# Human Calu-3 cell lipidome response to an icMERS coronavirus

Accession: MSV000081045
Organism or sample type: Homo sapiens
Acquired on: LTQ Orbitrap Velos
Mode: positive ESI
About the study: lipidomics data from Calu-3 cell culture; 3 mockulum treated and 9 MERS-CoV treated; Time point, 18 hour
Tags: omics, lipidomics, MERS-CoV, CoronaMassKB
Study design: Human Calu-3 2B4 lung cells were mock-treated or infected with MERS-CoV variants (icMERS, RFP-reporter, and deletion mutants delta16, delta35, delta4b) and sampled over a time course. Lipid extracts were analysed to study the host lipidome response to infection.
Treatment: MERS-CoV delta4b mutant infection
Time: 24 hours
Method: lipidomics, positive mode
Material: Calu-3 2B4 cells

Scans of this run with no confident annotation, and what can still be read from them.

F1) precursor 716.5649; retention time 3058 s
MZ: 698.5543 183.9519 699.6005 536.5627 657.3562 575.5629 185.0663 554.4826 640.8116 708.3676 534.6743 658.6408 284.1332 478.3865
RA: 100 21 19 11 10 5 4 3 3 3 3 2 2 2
Likely the lipid HexCer 34:1;O3 (C40H77NO9, [M+H]+). Confidence 0.72.
Fragment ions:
- m/z 698.5543 C40H76NO8+

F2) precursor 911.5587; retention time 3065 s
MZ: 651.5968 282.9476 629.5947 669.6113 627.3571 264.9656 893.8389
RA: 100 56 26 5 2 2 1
Likely the lipid PI 38:3 (C47H85O13P, [M+Na]+). Another ion of the same compound would help confirm this. Confidence 0.87.
Fragment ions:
- m/z 282.9476 C6H4O11P+

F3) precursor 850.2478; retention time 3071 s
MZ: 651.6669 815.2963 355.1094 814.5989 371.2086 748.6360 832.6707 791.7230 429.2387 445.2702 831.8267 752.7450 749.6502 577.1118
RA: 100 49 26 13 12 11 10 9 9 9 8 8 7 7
Likely siloxane background ion. A better scan would help confirm this. Confidence 0.93.

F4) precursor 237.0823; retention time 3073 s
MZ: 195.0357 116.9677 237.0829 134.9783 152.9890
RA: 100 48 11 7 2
Probably not a sample metabolite as such: calcium adduct ion, CaC8H21O3S+. Confidence 0.93.

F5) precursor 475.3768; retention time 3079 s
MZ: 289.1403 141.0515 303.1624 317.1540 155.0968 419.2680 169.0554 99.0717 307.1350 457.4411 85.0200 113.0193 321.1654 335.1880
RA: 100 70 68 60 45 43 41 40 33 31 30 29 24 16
Ion formula C30H51O4+; adduct and structure open. A better scan would help confirm this. Some main peaks are unassigned, so the spectrum may be mixed.

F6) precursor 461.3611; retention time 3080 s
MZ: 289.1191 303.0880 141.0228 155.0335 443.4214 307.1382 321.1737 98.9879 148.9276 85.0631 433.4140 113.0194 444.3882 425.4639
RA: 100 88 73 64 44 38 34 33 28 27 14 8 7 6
Ion formula C29H49O4+; adduct and structure open. A better scan would help confirm this. Some main peaks are unassigned, so the spectrum may be mixed.

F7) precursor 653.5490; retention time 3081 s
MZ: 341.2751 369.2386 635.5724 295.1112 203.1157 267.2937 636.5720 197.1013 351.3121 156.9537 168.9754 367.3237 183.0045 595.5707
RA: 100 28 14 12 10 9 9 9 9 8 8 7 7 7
Ion formula C43H73O4+; adduct and structure open. A better scan would help confirm this. Some main peaks are unassigned, so the spectrum may be mixed.

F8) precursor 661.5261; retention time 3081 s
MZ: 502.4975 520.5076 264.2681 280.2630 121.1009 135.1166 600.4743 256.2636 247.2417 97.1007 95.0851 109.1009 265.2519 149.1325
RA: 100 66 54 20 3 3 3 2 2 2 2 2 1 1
Likely the lipid PE-Cer 34:1;O2 (C36H73N2O6P, [M+H]+). Confidence 0.83.
Fragment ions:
- m/z 264.2681 C18H34N+
- m/z 280.2630 C18H34NO+
- m/z 502.4975 C34H64NO+
- m/z 520.5076 C34H66NO2+

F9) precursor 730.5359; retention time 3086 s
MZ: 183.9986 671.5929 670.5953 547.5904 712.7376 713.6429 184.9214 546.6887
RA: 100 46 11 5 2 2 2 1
Tentative composition C40H77NO8P+. A better scan would help confirm this.

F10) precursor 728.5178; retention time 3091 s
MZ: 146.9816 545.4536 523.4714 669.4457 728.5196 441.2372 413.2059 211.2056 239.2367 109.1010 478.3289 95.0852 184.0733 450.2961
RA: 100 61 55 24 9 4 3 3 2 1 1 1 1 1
Ion C38H76NNaO8P+, likely [M+Na]+ of C38H76NO8P; structure open. Likely class: Glycerophospholipids. Confidence 0.90.
Fragment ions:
- m/z 146.9816 C2H5NaO4P+
- m/z 523.4714 C33H63O4+
- m/z 669.4457 C35H67NaO8P+
- m/z 728.5196 precursor

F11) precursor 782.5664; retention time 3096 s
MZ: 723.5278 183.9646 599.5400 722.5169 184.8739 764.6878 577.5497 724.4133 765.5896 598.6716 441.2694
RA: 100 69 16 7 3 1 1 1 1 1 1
Ion C42H82NNaO8P+, likely [M+Na]+ of C42H82NO8P; structure open. Likely class: Glycerophospholipids. Confidence 0.71.
Fragment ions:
- m/z 183.9646 C2H3NO7P+
- m/z 599.5400 C40H71O3+
- m/z 723.5278 C40H77NaO7P+

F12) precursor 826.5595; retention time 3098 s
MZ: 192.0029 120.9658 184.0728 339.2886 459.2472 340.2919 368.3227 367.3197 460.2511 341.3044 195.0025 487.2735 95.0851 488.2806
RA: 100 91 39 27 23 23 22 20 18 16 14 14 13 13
Ion formula C45H81NO10P+; adduct and structure open. A better scan would help confirm this.

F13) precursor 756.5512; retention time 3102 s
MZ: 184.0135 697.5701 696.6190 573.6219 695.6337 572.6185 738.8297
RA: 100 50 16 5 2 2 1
Tentative composition C42H79NO8P+. A better scan would help confirm this. Confidence 0.75.

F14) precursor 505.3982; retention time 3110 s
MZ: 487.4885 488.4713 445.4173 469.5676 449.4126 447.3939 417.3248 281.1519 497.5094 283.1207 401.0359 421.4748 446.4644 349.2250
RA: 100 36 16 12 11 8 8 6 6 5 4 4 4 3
Likely siloxane background ion. A better scan would help confirm this. Confidence 0.93.

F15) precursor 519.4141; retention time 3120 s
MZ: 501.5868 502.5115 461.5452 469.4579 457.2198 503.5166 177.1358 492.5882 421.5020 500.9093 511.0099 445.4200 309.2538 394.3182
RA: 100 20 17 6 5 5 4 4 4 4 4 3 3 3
Tentative composition C31H55N2O4+. A better scan would help confirm this.
